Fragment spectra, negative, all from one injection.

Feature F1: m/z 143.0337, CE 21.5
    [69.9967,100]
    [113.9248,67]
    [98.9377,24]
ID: Likely inorganic or metal-containing ion. This scan alone may not settle the call. Estimated probability 0.78. The spectrum may be mixed. It comes off at 22.4 min.

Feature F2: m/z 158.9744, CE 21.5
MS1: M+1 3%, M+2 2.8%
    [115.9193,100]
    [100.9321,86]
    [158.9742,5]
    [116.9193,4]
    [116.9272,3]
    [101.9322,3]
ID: Likely inorganic or metal-containing ion. Estimated probability 0.80. It comes off at 22.4 min.

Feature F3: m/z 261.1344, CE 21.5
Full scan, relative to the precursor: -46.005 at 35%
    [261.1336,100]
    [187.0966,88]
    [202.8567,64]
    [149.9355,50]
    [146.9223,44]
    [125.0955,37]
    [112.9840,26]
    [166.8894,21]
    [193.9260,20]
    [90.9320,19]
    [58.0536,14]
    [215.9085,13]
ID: Ion formula C12H21O6-; adduct and structure open. Some main peaks are unassigned, so the spectrum may be mixed. It comes off at 22.4 min.

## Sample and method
Species: Solanum lycopersicum
Mass spectrometer: Thermo Q Exactive Plus Orbitrap
Study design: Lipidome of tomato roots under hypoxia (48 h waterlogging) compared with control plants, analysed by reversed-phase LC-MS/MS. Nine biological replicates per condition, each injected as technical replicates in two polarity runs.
Run details: extract: isopropanol/chloroform/methanol lipid extraction; method: C30 reversed phase, negative mode; treatment: hypoxia (48 h waterlogging); strain: Moneymaker; material: roots
Title: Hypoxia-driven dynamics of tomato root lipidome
